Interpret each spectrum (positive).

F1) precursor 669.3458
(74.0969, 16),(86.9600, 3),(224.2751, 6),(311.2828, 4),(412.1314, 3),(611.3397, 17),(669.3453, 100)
Composition C32H54NaO13+; not identified further. Another ion of the same compound would help confirm this. Retention 7.9 min.

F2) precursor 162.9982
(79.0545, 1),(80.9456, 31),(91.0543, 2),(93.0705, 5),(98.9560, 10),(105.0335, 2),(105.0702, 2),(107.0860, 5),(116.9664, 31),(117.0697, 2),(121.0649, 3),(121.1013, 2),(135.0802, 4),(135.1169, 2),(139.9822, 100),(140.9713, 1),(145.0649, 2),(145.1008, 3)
Reads as inorganic or metal-containing ion. (p = 0.80). Retention 8.1 min.

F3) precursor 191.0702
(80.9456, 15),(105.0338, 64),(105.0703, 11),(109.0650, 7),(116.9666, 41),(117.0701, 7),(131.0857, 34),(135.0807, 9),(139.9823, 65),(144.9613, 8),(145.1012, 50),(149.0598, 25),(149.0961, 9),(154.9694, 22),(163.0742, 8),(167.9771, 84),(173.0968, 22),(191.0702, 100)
Best ion formula, uncertain: C11H11O3+. A better scan would help confirm this. Some main peaks are unassigned, so the spectrum may be mixed. Retention 7.7 min.

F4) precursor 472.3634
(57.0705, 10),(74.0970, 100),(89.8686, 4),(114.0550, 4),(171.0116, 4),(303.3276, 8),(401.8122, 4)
Tentative formulas, best first: C26H50NO6+ (score 0.71, explains 63%). The first would be C26H49NO6 as [M+H]+. Under C26H50NO6+: fragment formulas: 114.0550 C5H8NO2+, 74.0970 C4H12N+, 57.0705 C4H9+. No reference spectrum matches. Retention 8.1 min.

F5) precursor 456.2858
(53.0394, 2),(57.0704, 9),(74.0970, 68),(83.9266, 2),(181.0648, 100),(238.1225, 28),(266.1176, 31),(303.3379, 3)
Small ions: 74.0970 C4H12N+, 57.0704 C4H9+. No formula scored well. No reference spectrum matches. Retention 7.8 min.

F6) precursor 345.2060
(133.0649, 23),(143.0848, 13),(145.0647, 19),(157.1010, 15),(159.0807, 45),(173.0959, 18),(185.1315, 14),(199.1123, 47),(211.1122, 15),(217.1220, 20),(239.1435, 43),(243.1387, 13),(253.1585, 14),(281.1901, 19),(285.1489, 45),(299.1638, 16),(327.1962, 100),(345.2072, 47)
Likely formula C21H28O4 ([M+H]+, ion C21H29O4+). (p = 0.71). Retention 8.0 min.
Fragment ions: 345.2072 precursor; 327.1962 C21H27O3+ loss of H2O; 285.1489 C18H21O3+ loss of C3H8O; 281.1901 C20H25O+ loss of CH2O2 + H2O; 253.1585 C18H21O+ loss of C3H8O3; 243.1387 C16H19O2+; 239.1435 C17H19O+; 217.1220 C14H17O2+; 211.1122 C15H15O+; 199.1123 C14H15O+; 173.0959 C12H13O+; 159.0807 C11H11O+; 157.1010 C12H13+; 145.0647 C10H9O+; 133.0649 C9H9O+
Ranked candidates for C21H28O4 [M+H]+: 8% Methyl 15-hydroxy-7-oxodehydroabietate, COC(=O)C1(C)CCCC2(C)c3ccc(C(C)(C)O)cc3C(=O)CC12; 7% CC(C)c1cc2c(cc1C(=O)O)C1(C)CCCC(C)(C(=O)O)C1CC2; 4% CC12CCC3c4ccc(O)cc4CCC3C1C(CCC(=O)O)CC2O; 3% CCC(C)(O)c1ccc2c(c1)C(=O)CC1C(C)(C(=O)O)CCCC21C (in silico); 78% other

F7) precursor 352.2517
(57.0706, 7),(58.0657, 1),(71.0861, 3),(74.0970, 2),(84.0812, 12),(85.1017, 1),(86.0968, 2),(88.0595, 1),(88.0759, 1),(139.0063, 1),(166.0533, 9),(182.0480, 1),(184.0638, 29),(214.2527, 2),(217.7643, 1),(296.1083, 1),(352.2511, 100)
Composition C17H38NO4S+; not identified further. (p = 0.99). Retention 8.1 min.
Fragment ions: 352.2511 precursor; 214.2527 C14H32N+; 184.0638 C5H14NO4S+; 166.0533 C5H12NO3S+; 86.0968 C5H12N+; 85.1017 C6H13+; 84.0812 C5H10N+; 74.0970 C4H12N+; 71.0861 C5H11+; 57.0706 C4H9+
Ranked candidates for C17H37NO4S [M+H]+: 30% dodecyl-(2-hydroxy-3-sulfopropyl)-dimethylazanium, CCCCCCCCCCCC[N+](C)(C)CC(O)CS(=O)(=O)[O-]; 70% other

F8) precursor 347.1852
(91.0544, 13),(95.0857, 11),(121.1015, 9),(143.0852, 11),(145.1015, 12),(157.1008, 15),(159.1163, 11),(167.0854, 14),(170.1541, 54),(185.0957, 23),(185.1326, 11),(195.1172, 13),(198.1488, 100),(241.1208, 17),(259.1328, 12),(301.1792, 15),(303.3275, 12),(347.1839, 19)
Composition C20H27O5+; not identified further. Retention 7.9 min.

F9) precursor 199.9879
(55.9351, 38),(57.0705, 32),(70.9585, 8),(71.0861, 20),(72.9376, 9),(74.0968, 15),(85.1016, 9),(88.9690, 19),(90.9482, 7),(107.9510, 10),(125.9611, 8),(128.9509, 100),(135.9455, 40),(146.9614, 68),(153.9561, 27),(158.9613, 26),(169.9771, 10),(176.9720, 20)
Reads as inorganic or metal-containing ion. (p = 0.80). Retention 7.9 min.

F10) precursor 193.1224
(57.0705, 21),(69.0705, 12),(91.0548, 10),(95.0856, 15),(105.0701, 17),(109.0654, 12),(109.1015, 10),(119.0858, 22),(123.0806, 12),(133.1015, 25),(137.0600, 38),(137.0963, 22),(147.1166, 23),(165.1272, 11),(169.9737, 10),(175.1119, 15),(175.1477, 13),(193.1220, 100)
Likely formula C12H16O2 ([M+H]+, ion C12H17O2+). (p = 0.75). Retention 8.1 min.
Fragment ions: 193.1220 precursor; 175.1119 C12H15O+ loss of H2O; 165.1272 C11H17O+ loss of CO; 147.1166 C11H15+ loss of CH2O2; 137.0963 C9H13O+ loss of C3H4O; 137.0600 C8H9O2+ loss of C4H8; 133.1015 C10H13+ loss of C2H4O2; 123.0806 C8H11O+ loss of C4H6O; 119.0858 C9H11+ loss of C3H6O2; 109.1015 C8H13+ loss of C4H4O2; 109.0654 C7H9O+ loss of C5H8O; 105.0701 C8H9+ loss of C4H8O2; 95.0856 C7H11+ loss of C5H6O2; 91.0548 C7H7+; 69.0705 C5H9+; 57.0705 C4H9+

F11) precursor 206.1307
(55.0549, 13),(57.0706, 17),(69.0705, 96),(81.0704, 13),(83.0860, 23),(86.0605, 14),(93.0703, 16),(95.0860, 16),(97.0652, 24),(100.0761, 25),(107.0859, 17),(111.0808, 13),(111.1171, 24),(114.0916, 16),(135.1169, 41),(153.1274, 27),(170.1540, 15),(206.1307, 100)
Neutral losses: HCl to 170.1540. Small ions: 170.1540 C10H20NO+, 153.1274 C10H17O+, 135.1169 C10H15+, 114.0916 C6H12NO+, 111.1171 C8H15+, 111.0808 C7H11O+, 107.0859 C8H11+, 100.0761 C5H10NO+, 97.0652 C6H9O+, 95.0860 C7H11+, 93.0703 C7H9+, 86.0605 C4H8NO+, 83.0860 C6H11+, 81.0704 C6H9+, 69.0705 C5H9+. No formula scored well. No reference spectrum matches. Retention 7.9 min.

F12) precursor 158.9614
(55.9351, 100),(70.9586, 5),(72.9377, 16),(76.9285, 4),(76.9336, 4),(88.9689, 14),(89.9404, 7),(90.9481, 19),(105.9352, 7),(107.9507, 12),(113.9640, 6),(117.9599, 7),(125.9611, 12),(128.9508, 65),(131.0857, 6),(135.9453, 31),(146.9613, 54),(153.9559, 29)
Reads as inorganic or metal-containing ion. (p = 0.80). Retention 8.1 min.

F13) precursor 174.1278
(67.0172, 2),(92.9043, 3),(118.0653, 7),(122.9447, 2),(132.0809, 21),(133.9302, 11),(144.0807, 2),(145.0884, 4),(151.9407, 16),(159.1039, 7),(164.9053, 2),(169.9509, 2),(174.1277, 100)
[M+H]+ of C12H15N, probably 2,2,4-Trimethyl-1,2-dihydroquinoline, CC1=CC(C)(C)Nc2ccccc21. Class: Quinolines and derivatives. (p = 0.81). Retention 8.1 min.
Fragment ions: 174.1277 precursor; 159.1039 C11H13N+•; 145.0884 C10H11N+•; 144.0807 C10H10N+ loss of C2H6; 132.0809 C9H10N+ loss of C3H6; 118.0653 C8H8N+ loss of C4H8
Ranked candidates for C12H15N [M+H]+: 81% 2,2,4-Trimethyl-1,2-dihydroquinoline, CC1=CC(C)(C)Nc2ccccc21; 19% other

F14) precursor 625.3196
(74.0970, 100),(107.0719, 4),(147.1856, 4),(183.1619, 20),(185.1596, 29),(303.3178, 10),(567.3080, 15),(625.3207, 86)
Composition C30H50NaO12+; not identified further. Another ion of the same compound would help confirm this. Some main peaks are unassigned, so the spectrum may be mixed. Retention 7.9 min.

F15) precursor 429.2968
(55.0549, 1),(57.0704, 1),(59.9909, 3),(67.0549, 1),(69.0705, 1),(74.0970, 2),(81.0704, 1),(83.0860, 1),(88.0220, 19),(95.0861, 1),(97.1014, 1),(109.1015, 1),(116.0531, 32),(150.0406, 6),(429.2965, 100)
Small ions: 74.0970 C4H12N+. Tentative formulas, best first: C23H45N2OS2+ (score 0.14, explains 89%). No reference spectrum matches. Retention 7.9 min.

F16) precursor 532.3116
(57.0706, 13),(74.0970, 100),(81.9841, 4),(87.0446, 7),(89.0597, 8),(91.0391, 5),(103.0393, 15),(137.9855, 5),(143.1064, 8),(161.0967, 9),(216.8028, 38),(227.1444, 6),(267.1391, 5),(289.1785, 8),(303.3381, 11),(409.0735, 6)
Best ion formula, uncertain: C26H46NO10+. (p = 0.89). Retention 7.8 min.
Fragment ions: 267.1391 C18H19O2+; 227.1444 C16H19O+; 161.0967 C11H13O+; 143.1064 C8H15O2+; 103.0393 C4H7O3+; 91.0391 C3H7O3+; 89.0597 C4H9O2+; 87.0446 C4H7O2+; 57.0706 C4H9+

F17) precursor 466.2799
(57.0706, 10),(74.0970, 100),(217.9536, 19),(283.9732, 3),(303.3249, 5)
Small ions: 74.0970 C4H12N+. Tentative formulas, best first: C25H40NO7+ (score 0.26, explains 46%). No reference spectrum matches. Retention 7.9 min.

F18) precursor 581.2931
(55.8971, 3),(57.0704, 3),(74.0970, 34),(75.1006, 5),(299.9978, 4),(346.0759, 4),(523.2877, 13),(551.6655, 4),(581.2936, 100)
Composition C28H46NaO11+; not identified further. Another ion of the same compound would help confirm this. Retention 7.8 min.

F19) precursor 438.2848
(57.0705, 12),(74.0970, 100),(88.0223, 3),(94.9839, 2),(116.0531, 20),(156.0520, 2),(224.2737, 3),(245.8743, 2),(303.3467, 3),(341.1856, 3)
Best ion formula, uncertain: C24H40NO6+. A better scan would help confirm this. (p = 0.78). Retention 7.8 min.
Fragment ions: 74.0970 C4H12N+; 57.0705 C4H9+

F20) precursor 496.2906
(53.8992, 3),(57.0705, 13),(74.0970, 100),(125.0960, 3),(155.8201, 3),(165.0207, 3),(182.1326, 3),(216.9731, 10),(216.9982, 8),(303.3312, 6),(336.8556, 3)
Small ions: 74.0970 C4H12N+, 57.0705 C4H9+. No formula scored well. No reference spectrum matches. Retention 7.8 min.

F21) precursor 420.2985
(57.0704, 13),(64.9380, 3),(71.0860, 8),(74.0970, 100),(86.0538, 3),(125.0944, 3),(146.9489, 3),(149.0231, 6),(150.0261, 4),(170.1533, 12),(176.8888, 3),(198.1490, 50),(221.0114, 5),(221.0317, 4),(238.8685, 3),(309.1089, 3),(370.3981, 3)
Small ions: 74.0970 C4H12N+, 71.0860 C5H11+, 57.0704 C4H9+. No formula scored well. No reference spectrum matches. Retention 7.9 min.

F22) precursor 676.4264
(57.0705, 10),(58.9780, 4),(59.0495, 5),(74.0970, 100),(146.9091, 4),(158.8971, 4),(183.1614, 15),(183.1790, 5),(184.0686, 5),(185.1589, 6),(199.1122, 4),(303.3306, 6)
Small ions: 74.0970 C4H12N+, 59.0495 C3H7O+, 57.0705 C4H9+. No formula scored well. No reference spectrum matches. Retention 7.9 min.

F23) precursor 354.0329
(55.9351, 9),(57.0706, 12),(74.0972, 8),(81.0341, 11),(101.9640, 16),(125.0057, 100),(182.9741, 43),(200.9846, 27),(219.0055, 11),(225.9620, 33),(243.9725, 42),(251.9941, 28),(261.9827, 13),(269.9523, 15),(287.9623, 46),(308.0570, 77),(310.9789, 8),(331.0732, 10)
Reads as inorganic or metal-containing ion. (p = 0.80). Retention 7.7 min.

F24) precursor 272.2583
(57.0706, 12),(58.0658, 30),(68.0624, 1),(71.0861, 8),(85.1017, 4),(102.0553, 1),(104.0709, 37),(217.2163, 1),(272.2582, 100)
Likely 2-(Dodecyldimethylammonio)acetate, CCCCCCCCCCCC[N+](C)(C)CC(=O)[O-] or a close isomer (C16H33NO2, [M+H]+). (p = 0.82). Retention 8.1 min.
Fragment ions: 272.2582 precursor; 104.0709 C4H10NO2+; 85.1017 C6H13+; 71.0861 C5H11+; 58.0658 C3H8N+; 57.0706 C4H9+
Ranked candidates for C16H33NO2 [M+H]+: 82% 2-(Dodecyldimethylammonio)acetate, CCCCCCCCCCCC[N+](C)(C)CC(=O)[O-]; 18% other

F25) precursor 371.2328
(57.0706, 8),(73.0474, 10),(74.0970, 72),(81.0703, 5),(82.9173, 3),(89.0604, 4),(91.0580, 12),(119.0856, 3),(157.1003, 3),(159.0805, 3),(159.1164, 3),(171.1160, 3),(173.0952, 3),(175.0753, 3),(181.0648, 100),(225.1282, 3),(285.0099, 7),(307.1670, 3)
Best ion formula, uncertain: C22H31N2O3+. (p = 0.76). Retention 8.0 min.
Fragment ions: 181.0648 C13H9O+; 81.0703 C6H9+; 74.0970 C4H12N+; 57.0706 C4H9+

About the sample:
Source given for the study: environmental samples
MS platform: Q Exactive HF
Preparation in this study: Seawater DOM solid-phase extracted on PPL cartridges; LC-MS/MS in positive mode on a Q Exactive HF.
Setting: incubation experiment E3
Method: LC-MS/MS positive mode, Q Exactive HF
Extract: PPL solid-phase extraction
Material: seawater dissolved organic matter
Project: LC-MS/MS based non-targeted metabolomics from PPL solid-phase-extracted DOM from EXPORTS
